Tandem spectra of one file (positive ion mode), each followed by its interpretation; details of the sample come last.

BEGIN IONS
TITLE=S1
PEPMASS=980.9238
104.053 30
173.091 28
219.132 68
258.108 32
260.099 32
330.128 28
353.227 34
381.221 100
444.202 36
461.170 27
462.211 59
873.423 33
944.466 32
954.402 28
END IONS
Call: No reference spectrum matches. No confident formula. It comes off at 5.0 min.

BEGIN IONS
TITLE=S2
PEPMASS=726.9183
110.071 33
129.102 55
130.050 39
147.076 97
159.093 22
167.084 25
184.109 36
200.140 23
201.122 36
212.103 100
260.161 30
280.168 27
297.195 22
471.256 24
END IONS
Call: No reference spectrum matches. No confident formula. Small ions: 130.050 C5H8NO3+. It comes off at 5.1 min.

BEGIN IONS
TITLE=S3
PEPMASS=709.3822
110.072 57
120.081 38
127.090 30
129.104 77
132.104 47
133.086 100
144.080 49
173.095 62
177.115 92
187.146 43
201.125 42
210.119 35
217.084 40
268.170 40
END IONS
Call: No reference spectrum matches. No confident formula. It comes off at 5.2 min.

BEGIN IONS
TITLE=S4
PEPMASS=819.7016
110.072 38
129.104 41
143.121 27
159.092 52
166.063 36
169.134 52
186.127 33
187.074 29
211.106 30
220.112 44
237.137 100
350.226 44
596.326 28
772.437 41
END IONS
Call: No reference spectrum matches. No confident formula. Small ions: 169.134 C9H17N2O+. It comes off at 5.2 min.

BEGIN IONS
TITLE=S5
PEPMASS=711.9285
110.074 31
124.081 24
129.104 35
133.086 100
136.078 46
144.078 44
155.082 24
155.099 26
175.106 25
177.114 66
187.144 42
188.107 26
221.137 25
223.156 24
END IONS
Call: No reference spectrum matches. No confident formula. Small ions: 133.086 C6H13O3+. It comes off at 5.2 min.

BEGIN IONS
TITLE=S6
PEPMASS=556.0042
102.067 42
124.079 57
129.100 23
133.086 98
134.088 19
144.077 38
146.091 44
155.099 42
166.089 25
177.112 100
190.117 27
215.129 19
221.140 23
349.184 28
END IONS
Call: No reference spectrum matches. No confident formula. Small ions: 146.091 C5H12N3O2+. It comes off at 5.5 min.

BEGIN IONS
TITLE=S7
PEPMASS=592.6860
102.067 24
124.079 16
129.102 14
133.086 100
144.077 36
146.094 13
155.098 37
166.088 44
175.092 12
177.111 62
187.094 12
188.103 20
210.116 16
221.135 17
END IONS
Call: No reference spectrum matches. No confident formula. Small ions: 133.086 C6H13O3+. It comes off at 5.5 min.

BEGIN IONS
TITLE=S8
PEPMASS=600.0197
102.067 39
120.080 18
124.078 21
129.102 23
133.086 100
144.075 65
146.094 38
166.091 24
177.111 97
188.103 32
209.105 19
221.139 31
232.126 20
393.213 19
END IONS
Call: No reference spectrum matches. No confident formula. Small ions: 144.075 C5H10N3O2+. It comes off at 5.5 min.

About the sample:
Organism or sample type: Homo sapiens
MS platform: maXis
Method: aqueous extract, maXis
Material: gastrointestinal mucosal biopsy or stool
Title: Human dataset
Tags: Human, Gastrointestinal tract
